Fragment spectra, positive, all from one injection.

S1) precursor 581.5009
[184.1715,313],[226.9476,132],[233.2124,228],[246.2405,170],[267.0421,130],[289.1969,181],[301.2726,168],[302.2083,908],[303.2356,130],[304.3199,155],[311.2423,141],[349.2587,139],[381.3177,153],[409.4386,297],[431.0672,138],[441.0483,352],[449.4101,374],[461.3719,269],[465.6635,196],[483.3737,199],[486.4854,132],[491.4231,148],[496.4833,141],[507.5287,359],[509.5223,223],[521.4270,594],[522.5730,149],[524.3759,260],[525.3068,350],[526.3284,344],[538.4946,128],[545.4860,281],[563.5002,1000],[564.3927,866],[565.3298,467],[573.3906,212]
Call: Best ion formula, uncertain: C36H66N2NaO2+. Another ion of the same compound would help confirm this. Much of the strong signal is not assigned to this ion. RT 21.2 min.

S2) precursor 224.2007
[95.0852,38] "C7H11+ (loss of C7H15NO)",[109.1010,62] "C8H13+ (loss of C6H13NO)",[114.0913,29] "C6H12NO+ (loss of C8H14)",[123.1168,39] "C9H15+ (loss of C5H11NO)",[125.0961,14] "C8H13O+ (loss of C6H13N)",[128.1070,40] "C7H14NO+ (loss of C7H12)",[133.1012,25],[142.1228,26] "C8H16NO+ (loss of C6H10)",[147.1168,22] "C11H15+ (loss of C3H11NO)",[149.1325,16] "C11H17+ (loss of C3H9NO)",[163.1483,15] "C12H19+ (loss of C2H7NO)",[165.1637,32] "C12H21+ (loss of C2H5NO)",[189.1639,305] "C14H21+ (loss of H2O + NH3)",[207.1744,354] "C14H23O+ (loss of NH3)",[224.2009,1000] "C14H26NO+ (precursor)"
Call: Tentatively the lipid FA 14:2 amide (C14H25NO, [M+H]+). RT 21.3 min.

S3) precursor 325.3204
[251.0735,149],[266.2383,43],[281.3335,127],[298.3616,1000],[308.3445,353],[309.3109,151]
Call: The ion is C20H41N2O+. This scan alone may not settle the call. Much of the strong signal is not assigned to this ion. RT 21.3 min.

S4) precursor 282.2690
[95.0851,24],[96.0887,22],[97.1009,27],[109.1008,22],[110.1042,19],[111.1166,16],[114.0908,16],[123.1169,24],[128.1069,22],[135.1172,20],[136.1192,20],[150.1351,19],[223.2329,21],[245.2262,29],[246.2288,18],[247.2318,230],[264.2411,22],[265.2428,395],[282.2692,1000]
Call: Best ion formula, uncertain: C18H34NO+. What was isolated is the M+2 isotope of that ion. RT 21.4 min.

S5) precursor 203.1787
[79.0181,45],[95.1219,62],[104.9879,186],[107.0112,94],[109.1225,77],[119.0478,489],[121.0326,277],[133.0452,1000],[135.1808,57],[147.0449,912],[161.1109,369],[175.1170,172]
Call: The ion is C15H23+. This scan alone may not settle the call. Much of the strong signal is not assigned to this ion. RT 21.5 min.

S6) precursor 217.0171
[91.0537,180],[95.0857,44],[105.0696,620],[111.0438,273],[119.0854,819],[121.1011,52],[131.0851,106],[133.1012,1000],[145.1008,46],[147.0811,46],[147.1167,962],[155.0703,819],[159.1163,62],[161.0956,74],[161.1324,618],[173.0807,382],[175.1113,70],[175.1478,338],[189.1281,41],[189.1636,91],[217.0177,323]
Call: By mass alone: 111.0438 C6H7O2+, 91.0537 C7H7+. Commonly read as 91.0537 (benzyl or tropylium), though other structures fit. Formula: undetermined. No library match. RT 21.6 min.

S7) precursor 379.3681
[137.1379,48],[151.0600,65],[179.1323,57],[191.1334,56],[235.2320,85],[257.1729,56],[263.2807,41],[291.3130,51],[319.3592,128],[320.1397,41],[321.2832,56],[361.3588,1000] "C24H45N2+ (loss of H2O)",[362.3124,141]
Call: Best ion formula, uncertain: C24H47N2O+. RT 21.6 min.

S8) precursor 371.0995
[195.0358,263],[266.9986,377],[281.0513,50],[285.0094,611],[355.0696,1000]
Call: Reads as siloxane background ion. RT 21.6 min.

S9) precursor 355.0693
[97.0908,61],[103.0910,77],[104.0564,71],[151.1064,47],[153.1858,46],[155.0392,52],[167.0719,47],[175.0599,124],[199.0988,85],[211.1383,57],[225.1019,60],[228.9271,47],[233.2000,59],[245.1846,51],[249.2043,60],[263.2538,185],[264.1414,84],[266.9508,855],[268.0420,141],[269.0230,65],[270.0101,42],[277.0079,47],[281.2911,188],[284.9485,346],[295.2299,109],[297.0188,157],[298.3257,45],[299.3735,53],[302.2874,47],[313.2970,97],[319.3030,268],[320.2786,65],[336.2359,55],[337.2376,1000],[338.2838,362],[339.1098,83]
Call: Reads as siloxane background ion. This scan alone may not settle the call. RT 21.7 min.

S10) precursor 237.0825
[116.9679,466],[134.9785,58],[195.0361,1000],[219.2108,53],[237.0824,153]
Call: Probably not a sample metabolite as such: calcium adduct ion, CaC8H21O3S+. RT 21.8 min.

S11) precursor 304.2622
[189.2173,43],[203.1738,66],[269.2390,225],[286.3192,101],[287.2372,1000] "C20H31O+ (loss of NH3)"
Call: The ion is C20H34NO+. This scan alone may not settle the call. RT 21.9 min.

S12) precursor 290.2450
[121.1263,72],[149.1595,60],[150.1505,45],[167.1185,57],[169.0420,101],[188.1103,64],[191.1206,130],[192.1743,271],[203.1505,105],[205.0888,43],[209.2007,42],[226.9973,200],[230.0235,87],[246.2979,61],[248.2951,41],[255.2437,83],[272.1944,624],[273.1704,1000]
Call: The ion is C17H33NNaO+. Another ion of the same compound would help confirm this. Much of the strong signal is not assigned to this ion. RT 22.0 min.

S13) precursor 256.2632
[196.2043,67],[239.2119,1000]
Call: Best ion formula, uncertain: C16H34NO+. This scan alone may not settle the call. Much of the strong signal is not assigned to this ion. RT 22.0 min.

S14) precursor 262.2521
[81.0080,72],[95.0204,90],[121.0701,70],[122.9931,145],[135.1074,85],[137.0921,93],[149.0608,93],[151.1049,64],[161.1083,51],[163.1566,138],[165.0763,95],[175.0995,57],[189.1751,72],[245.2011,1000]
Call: The ion is C18H32N+. This scan alone may not settle the call. Much of the strong signal is not assigned to this ion. RT 22.0 min.

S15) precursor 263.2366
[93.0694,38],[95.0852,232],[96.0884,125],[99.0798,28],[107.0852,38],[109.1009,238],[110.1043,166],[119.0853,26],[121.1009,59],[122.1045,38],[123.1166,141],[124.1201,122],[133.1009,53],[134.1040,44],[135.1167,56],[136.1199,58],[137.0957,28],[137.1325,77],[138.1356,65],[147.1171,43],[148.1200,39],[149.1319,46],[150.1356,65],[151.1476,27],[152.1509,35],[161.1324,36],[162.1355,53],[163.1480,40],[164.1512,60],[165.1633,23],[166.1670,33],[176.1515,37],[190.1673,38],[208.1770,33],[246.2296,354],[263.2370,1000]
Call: The ion is C18H31O+. RT 22.1 min.

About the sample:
Species: Homo sapiens
Instrument: LTQ Orbitrap Velos
Study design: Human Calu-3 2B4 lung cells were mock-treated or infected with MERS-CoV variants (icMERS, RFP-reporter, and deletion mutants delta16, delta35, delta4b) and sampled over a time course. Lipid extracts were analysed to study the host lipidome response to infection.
Method: lipidomics, positive mode
Time: 12 hours
Treatment: MERS-CoV expressing RFP infection
Material: Calu-3 2B4 cells
Title: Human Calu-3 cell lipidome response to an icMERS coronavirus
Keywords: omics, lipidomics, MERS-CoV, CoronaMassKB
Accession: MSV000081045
